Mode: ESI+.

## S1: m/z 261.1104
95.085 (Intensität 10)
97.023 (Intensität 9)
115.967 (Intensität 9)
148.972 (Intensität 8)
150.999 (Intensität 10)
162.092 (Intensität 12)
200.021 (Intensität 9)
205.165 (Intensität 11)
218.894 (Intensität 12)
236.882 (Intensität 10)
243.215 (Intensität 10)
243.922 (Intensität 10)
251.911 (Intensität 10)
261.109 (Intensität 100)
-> Tentative composition C13H18NaO4+. This scan alone may not settle the call. Elutes at 390 s.

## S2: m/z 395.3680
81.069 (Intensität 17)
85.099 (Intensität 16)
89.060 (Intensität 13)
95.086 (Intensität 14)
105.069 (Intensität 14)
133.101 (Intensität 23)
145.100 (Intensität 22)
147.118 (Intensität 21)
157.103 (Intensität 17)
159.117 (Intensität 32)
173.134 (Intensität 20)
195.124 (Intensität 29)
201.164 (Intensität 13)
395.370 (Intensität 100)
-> Ion formula C29H47+; adduct and structure open. This scan alone may not settle the call. Elutes at 391 s.

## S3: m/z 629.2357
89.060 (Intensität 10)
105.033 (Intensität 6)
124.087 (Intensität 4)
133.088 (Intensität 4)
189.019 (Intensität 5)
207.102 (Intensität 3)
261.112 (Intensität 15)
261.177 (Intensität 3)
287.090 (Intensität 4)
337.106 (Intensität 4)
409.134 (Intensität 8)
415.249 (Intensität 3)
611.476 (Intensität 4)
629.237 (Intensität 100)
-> Low-mass fragments fit 124.087 C6H10N3+, 89.060 C4H9O2+. Often a marker: 89.060 (polyethylene glycol unit); isomers are possible. No confident formula. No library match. Elutes at 390 s.

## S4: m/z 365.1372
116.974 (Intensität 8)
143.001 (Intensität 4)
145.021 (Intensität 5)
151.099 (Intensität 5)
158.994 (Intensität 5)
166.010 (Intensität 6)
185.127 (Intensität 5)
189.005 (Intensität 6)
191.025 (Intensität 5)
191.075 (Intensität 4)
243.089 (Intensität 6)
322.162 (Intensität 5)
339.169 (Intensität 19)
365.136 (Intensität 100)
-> Tentative composition C20H22NaO5+. This scan alone may not settle the call. Elutes at 389 s.

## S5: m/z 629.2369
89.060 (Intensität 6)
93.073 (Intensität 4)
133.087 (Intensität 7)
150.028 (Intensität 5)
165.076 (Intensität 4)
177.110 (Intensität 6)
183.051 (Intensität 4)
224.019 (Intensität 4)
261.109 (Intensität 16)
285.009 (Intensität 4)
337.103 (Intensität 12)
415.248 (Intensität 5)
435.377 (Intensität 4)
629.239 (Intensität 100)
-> Tentative composition C36H37O10+. This ion alone may not settle the call. Elutes at 391 s.

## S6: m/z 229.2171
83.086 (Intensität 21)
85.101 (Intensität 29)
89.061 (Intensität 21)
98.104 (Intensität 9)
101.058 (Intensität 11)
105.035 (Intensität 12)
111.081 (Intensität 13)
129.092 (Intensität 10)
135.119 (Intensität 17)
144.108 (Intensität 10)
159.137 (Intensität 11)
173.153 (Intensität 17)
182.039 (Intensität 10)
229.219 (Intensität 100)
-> Low-mass fragments fit 89.061 C4H9O2+, 85.101 C6H13+, 83.086 C6H11+. Often a marker: 89.061 (polyethylene glycol unit); isomers are possible. Tentative formulas, best first: C14H29O2+ (score 0.34, explains 35%). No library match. Elutes at 389 s.

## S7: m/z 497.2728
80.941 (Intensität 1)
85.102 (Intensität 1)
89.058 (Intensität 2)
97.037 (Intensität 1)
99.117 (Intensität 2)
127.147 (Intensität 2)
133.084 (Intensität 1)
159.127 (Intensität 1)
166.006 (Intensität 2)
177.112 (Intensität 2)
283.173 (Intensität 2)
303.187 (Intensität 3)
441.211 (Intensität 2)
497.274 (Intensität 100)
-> Ion formula C24H42NaO9+; adduct and structure open. This ion alone may not settle the call. Elutes at 388 s.

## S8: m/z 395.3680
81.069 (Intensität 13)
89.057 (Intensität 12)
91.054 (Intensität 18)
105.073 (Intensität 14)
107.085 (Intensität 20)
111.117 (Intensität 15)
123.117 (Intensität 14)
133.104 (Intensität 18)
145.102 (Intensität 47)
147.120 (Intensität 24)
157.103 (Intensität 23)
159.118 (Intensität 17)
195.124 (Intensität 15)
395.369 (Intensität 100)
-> Tentative composition C29H47+. Elutes at 389 s.

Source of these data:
Species: Homo sapiens
Instrument: maXis
Preparation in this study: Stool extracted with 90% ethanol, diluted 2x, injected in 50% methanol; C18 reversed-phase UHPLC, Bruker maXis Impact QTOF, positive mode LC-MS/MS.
Sample metadata: cesarean delivery: No; material: stool; clinical group: rotavirus vaccine responder; extract: 90% ethanol; treatment: antibiotic use: <6 months
Study: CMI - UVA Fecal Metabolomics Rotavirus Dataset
